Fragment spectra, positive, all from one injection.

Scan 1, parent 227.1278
WEAK (<5%)	97.1013 [C7H13+ (C5H6O4 lost)], 109.1011, 119.0856, 123.0804, 125.0961, 185.1322
MEDIUM (5-20%)	89.0598 [C4H9O2+ (C8H10O2 lost)], 91.0544 [C7H7+ (C5H12O4 lost)], 95.0492 [C6H7O+ (C6H12O3 lost)], 103.0543 [C8H7+ (C4H12O4 lost)], 165.0909 [C10H13O2+ (C2H6O2 lost)], 227.1261 [C12H19O4+ (precursor)]
STRONG (20-50%)	93.0699 [C7H9+ (C5H10O4 lost)]
VERY STRONG (>50%)	121.0648 [C8H9O+ (C4H10O3 lost)]
Best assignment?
[M+H]+ of C12H18O4; best candidate, uncertain: 2-[2-(2-phenoxyethoxy)ethoxy]ethanol, OCCOCCOCCOc1ccccc1. Estimated probability 0.64. RT 6.0 min.
Chance of each structure for C12H18O4 [M+H]+: 2-[2-(2-phenoxyethoxy)ethoxy]ethanol, OCCOCCOCCOc1ccccc1: 0.64; other: 0.36

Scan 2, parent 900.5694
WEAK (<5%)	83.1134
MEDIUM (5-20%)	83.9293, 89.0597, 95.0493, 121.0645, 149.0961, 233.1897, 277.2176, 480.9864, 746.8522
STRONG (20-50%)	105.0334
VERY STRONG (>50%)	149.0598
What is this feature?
Small ions: 149.0961 C10H13O+, 95.0493 C6H7O+, 89.0597 C4H9O2+. RT 7.0 min.

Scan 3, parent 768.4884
WEAK (<5%)	95.0487, 121.0643, 147.0800, 165.0915, 193.0867, 233.1895 [C16H25O+], 348.1117, 360.3511, 429.7726, 596.4854
MEDIUM (5-20%)	105.0336 [C7H5O+], 277.2163 [C18H29O2+], 768.4879 [C41H70NO12+ (precursor)]
VERY STRONG (>50%)	149.0597 [C9H9O2+]
Annotation?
Ion C41H70NO12+, likely [M+NH4]+ of C41H66O12; structure open. Likely class: Benzene and substituted derivatives. Estimated probability 0.89. RT 7.1 min.
Chance of each structure for C41H66O12 [M+NH4]+: CCCCCCCCc1ccc(OCCOCCOCCOCCOCCOCCOCCOCCOCCOCCOC(=O)c2ccccc2)cc1: 0.46; CC(C)(C)CC(C)(C)c1ccc(OCCOCCOCCOCCOCCOCCOCCOCCOCCOCCOC(=O)c2ccccc2)cc1 (in silico): 0.07; other: 0.47

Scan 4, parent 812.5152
WEAK (<5%)	121.0641 [C8H9O+], 123.0431, 149.0949, 157.1009, 193.0857 [C11H13O3+], 226.8146, 334.1941, 631.9880
MEDIUM (5-20%)	89.0601 [C4H9O2+], 105.0334 [C7H5O+], 233.1893 [C16H25O+], 277.2172 [C18H29O2+]
STRONG (20-50%)	812.5121 [C43H74NO13+ (precursor)]
VERY STRONG (>50%)	149.0598 [C9H9O2+]
Which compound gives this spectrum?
[M+NH4]+ of C43H70O13; best candidate, uncertain: CCCCCCCCc1ccc(OCCOCCOCCOCCOCCOCCOCCOCCOCCOCCOCCOC(=O)c2ccccc2)cc1. Estimated probability 0.59. RT 7.1 min.
Chance of each structure for C43H70O13 [M+NH4]+: CCCCCCCCc1ccc(OCCOCCOCCOCCOCCOCCOCCOCCOCCOCCOCCOC(=O)c2ccccc2)cc1: 0.59; CC(C)(C)CC(C)(C)c1ccc(OCCOCCOCCOCCOCCOCCOCCOCCOCCOCCOCCOC(=O)c2ccccc2)cc1 (in silico): 0.03; other: 0.38

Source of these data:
Organism listed for the study: Homo sapiens
Instrument: Q Exactive
Setting: house
Extract: ethanol
Material: surface swab
Project: Homechem LCMS data
